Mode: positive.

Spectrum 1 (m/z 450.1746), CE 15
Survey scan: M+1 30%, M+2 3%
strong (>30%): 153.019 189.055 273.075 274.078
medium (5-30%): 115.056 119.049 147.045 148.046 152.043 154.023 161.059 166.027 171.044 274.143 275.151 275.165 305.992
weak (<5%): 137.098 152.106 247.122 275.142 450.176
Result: Mass differences fit C6H8O6 to 274.143. Low-mass fragments fit 115.056 C9H7+. Retention time: 3.9 min.

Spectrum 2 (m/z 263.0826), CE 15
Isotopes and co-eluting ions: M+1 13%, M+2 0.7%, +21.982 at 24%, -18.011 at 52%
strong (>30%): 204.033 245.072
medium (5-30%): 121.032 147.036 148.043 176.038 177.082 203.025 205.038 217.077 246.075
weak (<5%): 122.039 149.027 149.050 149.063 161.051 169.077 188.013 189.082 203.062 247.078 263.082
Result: Ion C13H12FN2O3+, likely [M+H]+ of C13H11FN2O3; structure open. Retention time: 4.1 min.
Peak formulas, by exact mass: m/z 147.036 C8H4FN2+; m/z 149.050 C8H6FN2+; m/z 177.082 C10H10FN2+ (C3H2O3 lost); m/z 217.077 C12H10FN2O+ (CH2O2 lost); m/z 245.072 C13H10FN2O2+ (H2O lost); m/z 263.082 C13H12FN2O3+ (precursor)
Possible structures for C13H11FN2O3 [M+H]+ (probability): Nc1cc2c(cc1F)c(=O)c(C(=O)O)cn2C1CC1 (0.24); Nc1c(F)ccc2c1c(=O)c(C(=O)O)cn2C1CC1 (0.03); not listed (0.73)

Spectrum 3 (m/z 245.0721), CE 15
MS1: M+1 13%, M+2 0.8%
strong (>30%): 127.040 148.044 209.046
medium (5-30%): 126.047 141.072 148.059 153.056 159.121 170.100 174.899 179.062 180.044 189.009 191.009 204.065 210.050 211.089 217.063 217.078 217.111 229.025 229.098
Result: Best ion formula, uncertain: C13H10FN2O2+. This ion alone may not settle the call. Retention time: 4.1 min.

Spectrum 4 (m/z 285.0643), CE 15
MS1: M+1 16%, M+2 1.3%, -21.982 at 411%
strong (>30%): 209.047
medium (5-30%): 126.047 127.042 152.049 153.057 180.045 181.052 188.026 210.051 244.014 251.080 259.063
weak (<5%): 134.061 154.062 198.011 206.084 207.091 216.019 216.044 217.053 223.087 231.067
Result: Ion C13H11FN2NaO3+, likely [M+Na]+ of C13H11FN2O3; structure open. This ion alone may not settle the call. Retention time: 4.1 min.

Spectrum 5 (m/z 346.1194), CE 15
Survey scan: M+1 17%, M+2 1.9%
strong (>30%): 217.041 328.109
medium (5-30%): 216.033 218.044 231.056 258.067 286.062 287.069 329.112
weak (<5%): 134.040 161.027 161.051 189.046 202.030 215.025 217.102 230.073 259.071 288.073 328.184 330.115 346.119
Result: Likely 3-oxociprofloxacin, O=C1CN(c2cc3c(cc2F)c(=O)c(C(=O)O)cn3C2CC2)CCN1 (C17H16FN3O4, [M+H]+). Retention time: 4.1 min.
Peak formulas, by exact mass: m/z 286.062 C14H9FN3O3+ (C3H8O lost); m/z 328.109 C17H15FN3O3+ (H2O lost); m/z 346.119 C17H17FN3O4+ (precursor)
Possible structures for C17H16FN3O4 [M+H]+ (probability): 3-oxociprofloxacin, O=C1CN(c2cc3c(cc2F)c(=O)c(C(=O)O)cn3C2CC2)CCN1 (0.71); not listed (0.29)

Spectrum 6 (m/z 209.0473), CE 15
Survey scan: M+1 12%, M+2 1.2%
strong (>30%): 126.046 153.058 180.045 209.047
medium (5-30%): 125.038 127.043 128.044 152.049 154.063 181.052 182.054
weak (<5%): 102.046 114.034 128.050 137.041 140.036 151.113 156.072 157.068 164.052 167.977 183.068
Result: Mass differences fit CO to 181.052. Low-mass fragments fit 128.050 C9H6N+. Retention time: 4.2 min.

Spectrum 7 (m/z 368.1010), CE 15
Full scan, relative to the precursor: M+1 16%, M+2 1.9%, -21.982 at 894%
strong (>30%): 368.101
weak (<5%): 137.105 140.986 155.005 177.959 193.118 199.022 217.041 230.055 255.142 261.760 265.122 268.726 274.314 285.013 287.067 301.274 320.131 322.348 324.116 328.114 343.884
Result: The ion is C17H16FN3NaO4+. This ion alone may not settle the call. Retention time: 4.2 min.

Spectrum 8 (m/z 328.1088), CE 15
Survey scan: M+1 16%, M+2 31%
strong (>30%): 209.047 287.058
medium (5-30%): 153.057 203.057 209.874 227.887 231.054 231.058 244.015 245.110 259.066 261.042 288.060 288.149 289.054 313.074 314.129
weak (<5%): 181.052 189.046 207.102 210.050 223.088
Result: The ion is C17H15FN3O3+. This ion alone may not settle the call. Much of the strong signal is not assigned to this ion. Retention time: 4.2 min.

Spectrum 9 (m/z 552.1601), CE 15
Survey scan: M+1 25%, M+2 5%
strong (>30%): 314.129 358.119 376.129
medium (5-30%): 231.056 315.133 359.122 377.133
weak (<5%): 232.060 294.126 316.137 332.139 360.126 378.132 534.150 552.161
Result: Best ion formula, uncertain: C24H27FN3O11+. Retention time: 4.2 min.
Peak formulas, by exact mass: m/z 314.129 C17H17FN3O2+; m/z 552.161 C24H27FN3O11+ (precursor)

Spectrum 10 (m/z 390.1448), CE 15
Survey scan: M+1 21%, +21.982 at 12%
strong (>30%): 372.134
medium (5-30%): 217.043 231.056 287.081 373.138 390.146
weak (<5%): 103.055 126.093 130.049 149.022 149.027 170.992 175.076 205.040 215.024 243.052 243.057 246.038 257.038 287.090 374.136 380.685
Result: Mass differences fit H2O to 372.134. Formula candidates: C20H19F3N3O2+ (90% of fragment height). Retention time: 4.4 min.

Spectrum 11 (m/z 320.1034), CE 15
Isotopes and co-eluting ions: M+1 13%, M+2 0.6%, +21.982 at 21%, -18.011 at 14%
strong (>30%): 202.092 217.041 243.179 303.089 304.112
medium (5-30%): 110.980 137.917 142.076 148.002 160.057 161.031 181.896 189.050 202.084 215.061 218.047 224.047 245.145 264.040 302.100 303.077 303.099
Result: Mass differences fit NH3 to 303.077, C4H8 to 264.040. Retention time: 4.5 min.

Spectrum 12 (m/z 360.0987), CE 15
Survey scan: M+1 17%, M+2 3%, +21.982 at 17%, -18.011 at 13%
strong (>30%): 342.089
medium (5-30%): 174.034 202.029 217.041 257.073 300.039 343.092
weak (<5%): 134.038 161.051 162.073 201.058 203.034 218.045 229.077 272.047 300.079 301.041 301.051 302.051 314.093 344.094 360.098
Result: Mass differences fit H2O to 342.089. Formula candidates: C17H15FN3O5+ (80% of fragment height). Top candidate: [M+H]+ of C17H14FN3O5. Assuming C17H15FN3O5+: assigned ions: 342.089 C17H13FN3O4+, 301.051 C16H10FO5+, 300.039 C14H7FN3O4+, 257.073 C14H10FN2O2+, 161.051 C9H6FN2+. Retention time: 4.9 min.

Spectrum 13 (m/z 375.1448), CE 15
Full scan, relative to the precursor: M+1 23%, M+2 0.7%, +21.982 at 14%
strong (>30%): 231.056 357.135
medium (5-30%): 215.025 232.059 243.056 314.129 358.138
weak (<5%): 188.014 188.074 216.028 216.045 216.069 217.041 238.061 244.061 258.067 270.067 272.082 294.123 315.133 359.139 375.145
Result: Mass differences fit H2O to 357.135. Formula candidates: C21H19N4O3+ (83% of fragment height). Top candidate: [M+H]+ of C21H18N4O3. Assuming C21H19N4O3+: assigned ions: 357.135 C21H17N4O2+, 314.129 C20H16N3O+, 238.061 C13H8N3O2+. Retention time: 5.0 min.

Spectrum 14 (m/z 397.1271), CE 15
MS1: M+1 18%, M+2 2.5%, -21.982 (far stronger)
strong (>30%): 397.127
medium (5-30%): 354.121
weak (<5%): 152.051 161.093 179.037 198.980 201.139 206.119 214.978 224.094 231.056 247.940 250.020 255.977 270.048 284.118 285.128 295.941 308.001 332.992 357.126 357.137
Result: Mass differences fit HNCO to 354.121. Retention time: 5.0 min.

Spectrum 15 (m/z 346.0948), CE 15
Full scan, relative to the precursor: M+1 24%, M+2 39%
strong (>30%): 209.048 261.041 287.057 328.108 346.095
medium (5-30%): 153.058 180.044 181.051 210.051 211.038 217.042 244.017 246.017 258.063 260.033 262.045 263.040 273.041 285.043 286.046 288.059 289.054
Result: Ion C17H17ClN3O3+, likely [M+H]+ of C17H16ClN3O3; structure open. Retention time: 5.2 min.
Peak formulas, by exact mass: m/z 209.048 C10H10ClN2O+; m/z 211.038 C13H7O3+; m/z 244.017 C13H7ClNO2+; m/z 258.063 C10H13ClN3O3+ (C7H4 lost); m/z 261.041 C13H10ClN2O2+ (C4H7NO lost); m/z 273.041 C14H10ClN2O2+ (C3H7NO lost); m/z 285.043 C15H10ClN2O2+ (C2H7NO lost); m/z 287.057 C15H12ClN2O2+ (C2H5NO lost); m/z 346.095 C17H17ClN3O3+ (precursor)

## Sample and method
Instrument: Waters SYNAPT G2-S
